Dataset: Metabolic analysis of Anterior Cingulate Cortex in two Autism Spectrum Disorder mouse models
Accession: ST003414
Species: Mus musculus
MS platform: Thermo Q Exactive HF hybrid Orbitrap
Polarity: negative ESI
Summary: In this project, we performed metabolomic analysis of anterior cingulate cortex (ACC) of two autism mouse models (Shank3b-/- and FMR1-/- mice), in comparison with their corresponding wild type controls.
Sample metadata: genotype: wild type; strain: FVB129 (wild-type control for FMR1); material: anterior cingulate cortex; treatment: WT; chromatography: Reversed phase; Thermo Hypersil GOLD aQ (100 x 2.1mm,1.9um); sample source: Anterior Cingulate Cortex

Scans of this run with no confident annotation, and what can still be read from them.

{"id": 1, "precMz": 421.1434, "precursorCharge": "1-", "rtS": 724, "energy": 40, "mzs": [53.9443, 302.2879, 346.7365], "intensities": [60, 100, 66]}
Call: Tentative composition C22H26ClO6-. This ion alone may not settle the call. Some main peaks are unassigned, so the spectrum may be mixed.

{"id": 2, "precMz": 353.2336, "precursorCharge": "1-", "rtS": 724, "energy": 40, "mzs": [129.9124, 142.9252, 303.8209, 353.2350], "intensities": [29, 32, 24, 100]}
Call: The ion is C20H33O5-. This scan alone may not settle the call.

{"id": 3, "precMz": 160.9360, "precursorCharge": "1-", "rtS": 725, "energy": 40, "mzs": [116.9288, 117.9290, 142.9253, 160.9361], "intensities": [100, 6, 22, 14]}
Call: Likely inorganic or metal-containing ion.

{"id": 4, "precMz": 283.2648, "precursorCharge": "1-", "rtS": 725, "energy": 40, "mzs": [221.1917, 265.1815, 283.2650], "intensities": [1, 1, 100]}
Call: Likely stearic acid, CCCCCCCCCCCCCCCCCC(=O)O or a close isomer (C18H36O2, [M-H]-). Class: Fatty Acyls.
Candidates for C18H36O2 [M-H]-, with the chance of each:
  stearic acid, CCCCCCCCCCCCCCCCCC(=O)O (0.79)
  none of these (0.21)

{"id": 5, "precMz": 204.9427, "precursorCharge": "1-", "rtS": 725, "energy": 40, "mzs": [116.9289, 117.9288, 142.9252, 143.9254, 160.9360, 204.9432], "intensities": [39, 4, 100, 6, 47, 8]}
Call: Likely inorganic or metal-containing ion.

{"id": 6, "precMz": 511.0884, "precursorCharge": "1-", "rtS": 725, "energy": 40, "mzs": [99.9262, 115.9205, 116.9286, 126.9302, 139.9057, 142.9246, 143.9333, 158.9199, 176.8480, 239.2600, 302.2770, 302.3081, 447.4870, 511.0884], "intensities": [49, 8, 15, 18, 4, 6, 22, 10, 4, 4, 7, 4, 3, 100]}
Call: Likely inorganic or metal-containing ion.

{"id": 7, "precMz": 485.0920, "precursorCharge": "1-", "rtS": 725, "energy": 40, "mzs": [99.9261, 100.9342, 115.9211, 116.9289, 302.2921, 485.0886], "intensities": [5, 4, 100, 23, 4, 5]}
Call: Likely inorganic or metal-containing ion.

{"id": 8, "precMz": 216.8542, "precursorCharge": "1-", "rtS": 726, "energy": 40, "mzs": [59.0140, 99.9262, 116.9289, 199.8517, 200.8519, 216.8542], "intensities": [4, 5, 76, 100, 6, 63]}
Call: Likely inorganic or metal-containing ion.

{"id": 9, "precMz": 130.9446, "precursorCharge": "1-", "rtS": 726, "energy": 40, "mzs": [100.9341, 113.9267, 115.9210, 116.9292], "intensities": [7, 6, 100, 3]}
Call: Likely inorganic or metal-containing ion.

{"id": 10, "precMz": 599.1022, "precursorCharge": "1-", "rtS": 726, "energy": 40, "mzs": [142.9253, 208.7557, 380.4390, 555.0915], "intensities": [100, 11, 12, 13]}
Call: Likely inorganic or metal-containing ion.

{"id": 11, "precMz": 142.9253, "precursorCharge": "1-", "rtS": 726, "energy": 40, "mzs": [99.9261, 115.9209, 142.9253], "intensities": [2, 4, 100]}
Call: Tentative composition C3BrN2-.

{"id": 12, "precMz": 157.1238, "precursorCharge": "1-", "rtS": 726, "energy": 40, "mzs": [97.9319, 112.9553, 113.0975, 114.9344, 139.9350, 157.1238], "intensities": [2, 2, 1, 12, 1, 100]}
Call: Ion C9H17O2-, likely [M-H]- of C9H18O2; structure open.

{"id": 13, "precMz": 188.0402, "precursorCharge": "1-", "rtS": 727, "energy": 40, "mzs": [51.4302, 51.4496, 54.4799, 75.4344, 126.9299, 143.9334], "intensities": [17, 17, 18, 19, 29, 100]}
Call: Likely inorganic or metal-containing ion. This scan alone may not settle the call.

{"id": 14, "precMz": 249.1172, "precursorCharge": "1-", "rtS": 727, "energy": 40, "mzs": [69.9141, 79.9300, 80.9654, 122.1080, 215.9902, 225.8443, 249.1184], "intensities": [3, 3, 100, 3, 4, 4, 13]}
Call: Tentative composition C11H21O4S-. This scan alone may not settle the call.

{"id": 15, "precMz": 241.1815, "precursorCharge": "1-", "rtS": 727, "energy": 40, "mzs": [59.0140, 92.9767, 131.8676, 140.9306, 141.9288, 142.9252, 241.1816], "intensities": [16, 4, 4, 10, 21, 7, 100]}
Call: The ion is C14H25O3-. This scan alone may not settle the call.

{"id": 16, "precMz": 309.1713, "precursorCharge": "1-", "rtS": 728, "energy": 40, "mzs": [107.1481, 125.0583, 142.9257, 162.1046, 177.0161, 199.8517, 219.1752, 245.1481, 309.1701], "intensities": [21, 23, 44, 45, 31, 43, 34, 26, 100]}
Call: Tentative composition C17H25O5-.

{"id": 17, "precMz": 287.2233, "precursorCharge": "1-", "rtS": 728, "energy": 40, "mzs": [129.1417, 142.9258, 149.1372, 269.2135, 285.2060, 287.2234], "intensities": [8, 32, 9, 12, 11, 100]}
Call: Tentative composition C16H31O4-.

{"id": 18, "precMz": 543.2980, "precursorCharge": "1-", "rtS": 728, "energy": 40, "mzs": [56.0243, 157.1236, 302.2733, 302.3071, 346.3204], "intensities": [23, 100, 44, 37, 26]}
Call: No confident match or formula.

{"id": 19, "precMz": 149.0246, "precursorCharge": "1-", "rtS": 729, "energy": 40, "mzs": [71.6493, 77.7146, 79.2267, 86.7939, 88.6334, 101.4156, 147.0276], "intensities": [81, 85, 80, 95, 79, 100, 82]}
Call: Tentative composition C8H5O3-. This scan alone may not settle the call. Some main peaks are unassigned, so the spectrum may be mixed.

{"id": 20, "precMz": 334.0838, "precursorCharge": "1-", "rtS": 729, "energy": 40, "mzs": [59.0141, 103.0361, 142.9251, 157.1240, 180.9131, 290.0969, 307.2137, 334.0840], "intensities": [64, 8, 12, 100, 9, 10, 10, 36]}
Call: Unassigned.

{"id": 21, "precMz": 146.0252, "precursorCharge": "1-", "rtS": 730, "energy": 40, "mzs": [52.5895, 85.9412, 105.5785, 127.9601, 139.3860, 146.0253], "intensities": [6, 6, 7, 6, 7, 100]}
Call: Tentative composition C8H4NO2-. This scan alone may not settle the call.

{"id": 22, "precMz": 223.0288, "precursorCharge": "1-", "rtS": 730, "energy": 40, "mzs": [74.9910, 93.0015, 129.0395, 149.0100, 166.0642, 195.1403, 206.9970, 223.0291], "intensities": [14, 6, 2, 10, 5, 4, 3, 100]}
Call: Ranked ion formulas (unconfirmed): C7H11O6S- 0.84. The first would be C7H12O6S as [M-H]-. Under C7H11O6S-: fragments: 206.9970 C6H7O6S-, 149.0100 C4H5O6-, 93.0015 C2H5O2S-, 74.9910 C2H3OS-.

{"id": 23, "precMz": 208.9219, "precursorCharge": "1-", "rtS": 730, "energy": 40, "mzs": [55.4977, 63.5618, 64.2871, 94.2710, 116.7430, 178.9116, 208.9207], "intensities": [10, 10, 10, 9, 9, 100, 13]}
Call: Likely inorganic or metal-containing ion. This scan alone may not settle the call. The spectrum may be mixed.

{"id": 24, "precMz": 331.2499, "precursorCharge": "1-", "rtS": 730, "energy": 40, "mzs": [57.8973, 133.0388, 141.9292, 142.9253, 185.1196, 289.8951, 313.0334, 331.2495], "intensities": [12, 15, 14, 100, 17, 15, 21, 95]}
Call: Tentative composition C18H35O5-. This ion alone may not settle the call. Some main peaks are unassigned, so the spectrum may be mixed. The spectrum may be mixed.

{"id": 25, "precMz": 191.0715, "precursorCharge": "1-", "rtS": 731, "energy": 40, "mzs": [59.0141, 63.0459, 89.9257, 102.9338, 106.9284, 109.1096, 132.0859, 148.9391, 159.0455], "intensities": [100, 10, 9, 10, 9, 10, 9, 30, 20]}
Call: Precursor loses CH4O to 159.0455.

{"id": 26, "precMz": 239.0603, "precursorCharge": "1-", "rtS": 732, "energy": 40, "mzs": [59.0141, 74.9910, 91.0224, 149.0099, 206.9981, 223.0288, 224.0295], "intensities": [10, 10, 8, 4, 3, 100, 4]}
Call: Ranked ion formulas (unconfirmed): C8H15O6S- 0.89. The first would be C8H16O6S as [M-H]-.

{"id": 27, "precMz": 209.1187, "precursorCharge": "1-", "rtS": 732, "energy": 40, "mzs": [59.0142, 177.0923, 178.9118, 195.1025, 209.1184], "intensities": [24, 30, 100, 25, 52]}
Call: Assigned ions: 195.1025 C11H15O3-, 177.0923 C11H13O2-. Tentative composition C12H17O3-. The spectrum may be mixed.

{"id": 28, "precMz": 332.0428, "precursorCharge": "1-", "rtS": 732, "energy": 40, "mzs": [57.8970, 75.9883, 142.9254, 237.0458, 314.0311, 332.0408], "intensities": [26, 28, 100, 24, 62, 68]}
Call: Likely inorganic or metal-containing ion. This scan alone may not settle the call.

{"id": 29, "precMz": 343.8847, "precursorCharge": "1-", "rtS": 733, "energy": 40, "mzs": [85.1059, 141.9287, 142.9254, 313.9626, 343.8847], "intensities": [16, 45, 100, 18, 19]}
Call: Likely inorganic or metal-containing ion.
